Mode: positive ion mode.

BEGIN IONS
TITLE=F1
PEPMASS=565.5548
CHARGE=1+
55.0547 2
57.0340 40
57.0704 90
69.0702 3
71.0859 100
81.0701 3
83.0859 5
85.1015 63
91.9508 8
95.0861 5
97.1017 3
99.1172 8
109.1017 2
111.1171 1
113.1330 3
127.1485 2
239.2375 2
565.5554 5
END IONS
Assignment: Formula candidates: C37H73O3+ 0.82. If right, neutral C37H72O3, [M+H]+. Under C37H73O3+: assigned ions: 99.1172 C7H15+, 95.0861 C7H11+, 85.1015 C6H13+, 83.0859 C6H11+, 71.0859 C5H11+, 57.0704 C4H9+, 57.0340 C3H5O+. Retention 21.9 min. CE 27.5.

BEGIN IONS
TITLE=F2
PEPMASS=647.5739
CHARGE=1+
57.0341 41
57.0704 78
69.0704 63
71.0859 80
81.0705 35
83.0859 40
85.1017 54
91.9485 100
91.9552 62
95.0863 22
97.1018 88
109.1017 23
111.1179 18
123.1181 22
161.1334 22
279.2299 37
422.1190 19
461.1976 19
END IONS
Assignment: Tentative composition C43H76NaO2+. Retention 22.1 min. CE 27.5.
Peak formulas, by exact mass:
  57.0341 C3H5O+
  57.0704 C4H9+
  69.0704 C5H9+
  71.0859 C5H11+
  81.0705 C6H9+
  83.0859 C6H11+
  85.1017 C6H13+
  95.0863 C7H11+
  97.1018 C7H13+
  109.1017 C8H13+
  111.1179 C8H15+
  123.1181 C9H15+
  161.1334 C12H17+
  279.2299 C16H32NaO2+

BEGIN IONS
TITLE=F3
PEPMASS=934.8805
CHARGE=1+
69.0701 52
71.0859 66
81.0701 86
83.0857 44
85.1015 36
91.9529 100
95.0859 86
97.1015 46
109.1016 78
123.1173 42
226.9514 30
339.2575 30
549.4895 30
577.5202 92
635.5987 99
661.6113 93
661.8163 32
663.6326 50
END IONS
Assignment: Ion formula C59H116NO6+; adduct and structure open. Class: Glycerolipids. Retention 22.1 min. CE 27.5.
Peak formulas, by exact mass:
  69.0701 C5H9+
  71.0859 C5H11+
  81.0701 C6H9+
  83.0857 C6H11+
  85.1015 C6H13+
  95.0859 C7H11+
  97.1015 C7H13+
  109.1016 C8H13+
  123.1173 C9H15+
  339.2575 C23H33NO+•
  549.4895 C35H65O4+
  577.5202 C37H69O4+
  635.5987 C41H79O4+
  661.6113 C43H81O4+
  663.6326 C43H83O4+

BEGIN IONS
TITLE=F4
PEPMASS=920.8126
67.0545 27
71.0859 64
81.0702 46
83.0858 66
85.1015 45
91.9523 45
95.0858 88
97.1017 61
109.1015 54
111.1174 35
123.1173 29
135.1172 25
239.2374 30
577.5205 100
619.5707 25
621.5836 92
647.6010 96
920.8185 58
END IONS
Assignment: Fragments with one fitting formula: 135.1172 C10H15+, 123.1173 C9H15+, 111.1174 C8H15+, 109.1015 C8H13+, 97.1017 C7H13+, 95.0858 C7H11+, 85.1015 C6H13+, 83.0858 C6H11+, 81.0702 C6H9+, 71.0859 C5H11+, 67.0545 C5H7+. The spectrum may be mixed. Retention 21.8 min. CE 27.5.

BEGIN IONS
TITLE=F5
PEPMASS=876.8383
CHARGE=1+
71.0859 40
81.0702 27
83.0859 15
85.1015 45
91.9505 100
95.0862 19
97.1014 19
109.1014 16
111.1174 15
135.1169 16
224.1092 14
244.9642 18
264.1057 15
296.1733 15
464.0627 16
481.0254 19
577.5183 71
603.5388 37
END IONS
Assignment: Tentative composition C56H110NO5+. Another ion of the same compound would help confirm this. The spectrum may be mixed. Retention 21.9 min. CE 27.5.
Peak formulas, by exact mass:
  71.0859 C5H11+
  81.0702 C6H9+
  83.0859 C6H11+
  85.1015 C6H13+
  95.0862 C7H11+
  97.1014 C7H13+
  109.1014 C8H13+
  111.1174 C8H15+
  135.1169 C10H15+
  577.5183 C37H69O4+

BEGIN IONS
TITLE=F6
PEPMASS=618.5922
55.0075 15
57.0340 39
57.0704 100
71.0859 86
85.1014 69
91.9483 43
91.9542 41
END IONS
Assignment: Fragments with one fitting formula: 85.1014 C6H13+, 71.0859 C5H11+, 57.0704 C4H9+, 57.0340 C3H5O+. Formula candidates: C39H76N3O2+ 0.13. Retention 22.2 min. CE 27.5.

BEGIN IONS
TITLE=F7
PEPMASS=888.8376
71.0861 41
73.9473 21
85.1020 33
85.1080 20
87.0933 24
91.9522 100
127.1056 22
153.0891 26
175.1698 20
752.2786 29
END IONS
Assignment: Ion formula C57H110NO5+; adduct and structure open. This scan alone may not settle the call. Much of the strong signal is not assigned to this ion. Retention 21.9 min. CE 27.5.

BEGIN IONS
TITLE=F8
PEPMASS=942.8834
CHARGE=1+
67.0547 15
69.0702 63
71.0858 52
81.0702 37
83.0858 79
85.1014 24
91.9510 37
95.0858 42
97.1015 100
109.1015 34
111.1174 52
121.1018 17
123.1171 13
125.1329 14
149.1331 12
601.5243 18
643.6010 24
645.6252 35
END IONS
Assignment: Tentative composition C61H116NO5+. Another ion of the same compound would help confirm this. Retention 21.9 min. CE 27.5.
Peak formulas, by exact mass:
  67.0547 C5H7+
  69.0702 C5H9+
  71.0858 C5H11+
  81.0702 C6H9+
  83.0858 C6H11+
  85.1014 C6H13+
  95.0858 C7H11+
  97.1015 C7H13+
  109.1015 C8H13+
  111.1174 C8H15+
  121.1018 C9H13+
  123.1171 C9H15+
  125.1329 C9H17+
  149.1331 C11H17+
  601.5243 C39H69O4+
  643.6010 C43H79O3+

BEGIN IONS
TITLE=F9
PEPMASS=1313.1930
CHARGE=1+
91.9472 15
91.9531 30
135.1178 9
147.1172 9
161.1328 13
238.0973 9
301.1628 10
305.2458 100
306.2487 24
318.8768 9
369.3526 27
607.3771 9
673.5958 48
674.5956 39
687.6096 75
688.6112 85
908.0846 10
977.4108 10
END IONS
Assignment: Fragments with one fitting formula: 161.1328 C12H17+, 147.1172 C11H15+, 135.1178 C10H15+. Retention 22.0 min. CE 27.5.

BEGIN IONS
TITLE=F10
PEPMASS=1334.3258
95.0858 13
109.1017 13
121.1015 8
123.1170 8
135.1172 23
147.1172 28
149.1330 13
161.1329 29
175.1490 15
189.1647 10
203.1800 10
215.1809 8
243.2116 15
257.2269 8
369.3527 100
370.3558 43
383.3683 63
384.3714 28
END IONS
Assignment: Fragments with one fitting formula: 161.1329 C12H17+, 149.1330 C11H17+, 147.1172 C11H15+, 135.1172 C10H15+, 123.1170 C9H15+, 121.1015 C9H13+, 109.1017 C8H13+, 95.0858 C7H11+. The spectrum may be mixed. Retention 22.0 min. CE 27.5.

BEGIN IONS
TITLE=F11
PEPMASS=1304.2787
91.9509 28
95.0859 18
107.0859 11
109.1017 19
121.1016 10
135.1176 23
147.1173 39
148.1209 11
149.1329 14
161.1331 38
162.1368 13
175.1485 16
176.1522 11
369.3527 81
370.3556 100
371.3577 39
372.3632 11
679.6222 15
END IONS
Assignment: Fragments with one fitting formula: 161.1331 C12H17+, 149.1329 C11H17+, 147.1173 C11H15+, 135.1176 C10H15+, 121.1016 C9H13+, 109.1017 C8H13+, 107.0859 C8H11+, 95.0859 C7H11+. The spectrum may be mixed. Retention 22.0 min. CE 27.5.

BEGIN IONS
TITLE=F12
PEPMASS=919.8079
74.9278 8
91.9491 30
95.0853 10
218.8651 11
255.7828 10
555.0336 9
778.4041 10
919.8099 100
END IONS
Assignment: Ion formula C59H108NaO5+; adduct and structure open. Another ion of the same compound would help confirm this. Retention 21.8 min. CE 27.5.

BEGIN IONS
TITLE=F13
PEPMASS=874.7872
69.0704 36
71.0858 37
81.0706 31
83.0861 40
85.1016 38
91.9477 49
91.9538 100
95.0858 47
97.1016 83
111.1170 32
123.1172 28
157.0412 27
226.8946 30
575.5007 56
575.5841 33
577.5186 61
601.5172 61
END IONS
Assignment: Ion formula C55H104NO6+; adduct and structure open. The spectrum may be mixed. Retention 22.2 min. CE 27.5.
Peak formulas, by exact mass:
  69.0704 C5H9+
  71.0858 C5H11+
  81.0706 C6H9+
  83.0861 C6H11+
  85.1016 C6H13+
  95.0858 C7H11+
  97.1016 C7H13+
  111.1170 C8H15+
  123.1172 C9H15+
  577.5186 C37H69O4+
  601.5172 C39H69O4+

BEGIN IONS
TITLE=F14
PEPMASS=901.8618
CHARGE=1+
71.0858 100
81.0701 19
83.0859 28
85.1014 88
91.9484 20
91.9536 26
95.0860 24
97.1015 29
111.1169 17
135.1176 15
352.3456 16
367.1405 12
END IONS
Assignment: Fragments with one fitting formula: 135.1176 C10H15+, 111.1169 C8H15+, 97.1015 C7H13+, 95.0860 C7H11+, 85.1014 C6H13+, 83.0859 C6H11+, 81.0701 C6H9+, 71.0858 C5H11+. Retention 22.2 min. CE 27.5.

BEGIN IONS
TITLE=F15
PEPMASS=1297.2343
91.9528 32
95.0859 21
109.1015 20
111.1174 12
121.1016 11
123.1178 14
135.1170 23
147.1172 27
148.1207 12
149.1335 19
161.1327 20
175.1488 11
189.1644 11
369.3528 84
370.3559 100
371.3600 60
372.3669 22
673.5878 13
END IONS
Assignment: Fragments with one fitting formula: 161.1327 C12H17+, 149.1335 C11H17+, 147.1172 C11H15+, 135.1170 C10H15+, 123.1178 C9H15+, 121.1016 C9H13+, 111.1174 C8H15+, 109.1015 C8H13+, 95.0859 C7H11+. Retention 22.0 min. CE 27.5.

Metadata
Organism: Mus musculus
Instrument: Thermo Q Exactive Orbitrap
Sample: material: blood plasma; medium: control diet; treatment: dimethyl fumarate; diet: ctrl; sample source: Plasma; chromatography: Reversed phase; Thermo Acclaim C30 (150 x 2.1mm,3um)
Project: Diet modulates the protective effects of dimethyl fumarate mediated by the immunometabolic neutrophil receptor HCA2 - Lipidomics
Repository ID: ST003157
